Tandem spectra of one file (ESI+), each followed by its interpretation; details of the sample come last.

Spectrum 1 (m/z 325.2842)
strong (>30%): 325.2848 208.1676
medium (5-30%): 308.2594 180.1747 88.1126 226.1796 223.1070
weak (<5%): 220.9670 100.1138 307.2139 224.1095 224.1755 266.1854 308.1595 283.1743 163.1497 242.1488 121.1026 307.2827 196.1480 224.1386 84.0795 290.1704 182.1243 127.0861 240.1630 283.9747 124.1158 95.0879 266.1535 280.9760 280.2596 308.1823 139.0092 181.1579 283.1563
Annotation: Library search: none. Formula: undetermined. Losses from the precursor: NH3 to 308.2594. Small ions: 88.1126 C5H14N+. Retention time: 1115 s.

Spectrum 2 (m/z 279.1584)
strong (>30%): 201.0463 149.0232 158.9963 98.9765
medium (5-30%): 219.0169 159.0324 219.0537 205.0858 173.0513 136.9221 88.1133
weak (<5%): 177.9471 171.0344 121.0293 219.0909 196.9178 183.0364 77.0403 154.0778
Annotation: Probably not a sample metabolite as such: calcium adduct ion, CaC10H27N2O4+. Estimated probability 0.73. Retention time: 1093 s.

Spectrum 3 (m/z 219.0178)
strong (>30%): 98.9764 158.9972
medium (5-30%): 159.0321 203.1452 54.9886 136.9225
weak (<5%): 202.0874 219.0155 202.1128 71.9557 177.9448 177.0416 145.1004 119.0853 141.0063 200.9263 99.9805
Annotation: Likely metal adduct ion. Estimated probability 0.66. Retention time: 1097 s.

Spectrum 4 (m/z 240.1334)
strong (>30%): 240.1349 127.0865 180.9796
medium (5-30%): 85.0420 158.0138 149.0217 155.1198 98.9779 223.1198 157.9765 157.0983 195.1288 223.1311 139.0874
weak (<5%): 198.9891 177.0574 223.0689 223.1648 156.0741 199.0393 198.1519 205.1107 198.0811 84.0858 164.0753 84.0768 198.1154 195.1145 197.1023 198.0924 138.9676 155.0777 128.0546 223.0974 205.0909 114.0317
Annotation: Ion formula probably C11H18N3O3+. This scan alone may not settle the call. Retention time: 1095 s.

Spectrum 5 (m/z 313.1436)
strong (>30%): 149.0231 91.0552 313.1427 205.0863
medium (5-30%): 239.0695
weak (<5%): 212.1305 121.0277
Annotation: Likely Benzyl butyl phthalate, CCCCOC(=O)c1ccccc1C(=O)OCc1ccccc1 or a close isomer (C19H20O4, [M+H]+). Estimated probability 0.81. Retention time: 1100 s.
Peak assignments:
- 91.0552 C7H7+
- 149.0231 C8H5O3+
- 205.0863 C12H13O3+
- 239.0695 C15H11O3+ (C4H10O lost)
- 313.1427 C19H21O4+ precursor
Ranked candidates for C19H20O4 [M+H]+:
- Benzyl butyl phthalate, CCCCOC(=O)c1ccccc1C(=O)OCc1ccccc1, p=45%
- other, p=55%

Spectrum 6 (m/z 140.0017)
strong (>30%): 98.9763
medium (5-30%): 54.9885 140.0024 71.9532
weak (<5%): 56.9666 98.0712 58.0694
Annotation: Likely inorganic or metal-containing ion. Estimated probability 0.80. Retention time: 1085 s.

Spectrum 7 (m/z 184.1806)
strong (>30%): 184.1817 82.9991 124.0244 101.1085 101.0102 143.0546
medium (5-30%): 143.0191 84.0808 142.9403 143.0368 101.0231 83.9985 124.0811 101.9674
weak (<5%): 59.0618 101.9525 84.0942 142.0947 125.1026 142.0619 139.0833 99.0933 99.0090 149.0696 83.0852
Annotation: Ion formula probably C10H22N3+. This ion alone may not settle the call. Retention time: 1094 s.

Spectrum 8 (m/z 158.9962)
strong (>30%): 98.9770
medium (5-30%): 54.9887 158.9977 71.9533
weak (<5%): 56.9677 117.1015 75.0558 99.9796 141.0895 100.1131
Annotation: Likely inorganic or metal-containing ion. Estimated probability 0.80. Retention time: 1094 s.

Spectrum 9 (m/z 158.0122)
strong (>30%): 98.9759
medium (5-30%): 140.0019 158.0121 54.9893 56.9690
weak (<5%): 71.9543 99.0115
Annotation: Likely inorganic or metal-containing ion. Estimated probability 0.80. Retention time: 1102 s.

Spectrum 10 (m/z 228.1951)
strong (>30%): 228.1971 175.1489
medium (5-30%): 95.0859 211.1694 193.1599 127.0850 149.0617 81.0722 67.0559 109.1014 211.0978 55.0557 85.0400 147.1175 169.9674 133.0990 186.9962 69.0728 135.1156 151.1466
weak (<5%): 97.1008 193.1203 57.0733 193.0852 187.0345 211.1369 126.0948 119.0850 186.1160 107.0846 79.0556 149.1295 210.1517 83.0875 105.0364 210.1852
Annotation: Ion C13H26NO2+, likely [M+H]+ of C13H25NO2; structure open. Retention time: 1109 s.

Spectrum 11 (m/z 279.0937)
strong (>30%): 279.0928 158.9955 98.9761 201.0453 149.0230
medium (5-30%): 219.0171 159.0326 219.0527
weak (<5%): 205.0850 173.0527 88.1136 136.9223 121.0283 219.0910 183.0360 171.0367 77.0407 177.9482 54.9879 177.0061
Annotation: The ion is C18H16OP+. Retention time: 1103 s.

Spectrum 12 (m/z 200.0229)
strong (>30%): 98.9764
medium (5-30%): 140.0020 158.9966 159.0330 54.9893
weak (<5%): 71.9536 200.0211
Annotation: Probably not a sample metabolite as such: calcium adduct ion, CaC6H10NO4+. Estimated probability 0.80. Retention time: 1090 s.

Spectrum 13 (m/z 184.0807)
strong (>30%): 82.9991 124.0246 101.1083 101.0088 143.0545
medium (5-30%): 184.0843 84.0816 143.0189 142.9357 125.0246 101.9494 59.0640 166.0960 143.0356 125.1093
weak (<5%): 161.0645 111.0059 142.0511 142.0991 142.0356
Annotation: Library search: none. Formula: undetermined. Small ions: 84.0816 C5H10N+. Commonly read as 84.0816 (lysine or pipecolate immonium), though other structures fit. Retention time: 1085 s.

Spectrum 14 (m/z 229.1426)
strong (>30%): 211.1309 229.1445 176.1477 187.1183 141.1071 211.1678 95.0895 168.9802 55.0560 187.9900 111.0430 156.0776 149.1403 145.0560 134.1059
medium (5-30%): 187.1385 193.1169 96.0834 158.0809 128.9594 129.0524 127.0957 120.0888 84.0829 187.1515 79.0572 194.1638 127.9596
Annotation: Ion formula probably C12H21O4+. This spectrum alone may not be enough to confirm it. Retention time: 1094 s.

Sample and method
Species: Homo sapiens
Study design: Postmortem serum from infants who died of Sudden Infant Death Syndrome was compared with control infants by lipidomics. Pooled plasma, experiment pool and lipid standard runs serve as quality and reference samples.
Clinical group: Sudden Infant Death Syndrome
Material: postmortem serum
Method: positive mode
Data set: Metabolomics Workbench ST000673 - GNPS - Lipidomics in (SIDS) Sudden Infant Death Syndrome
Keywords: Metabolomics Workbench, ST000673, MS analysis
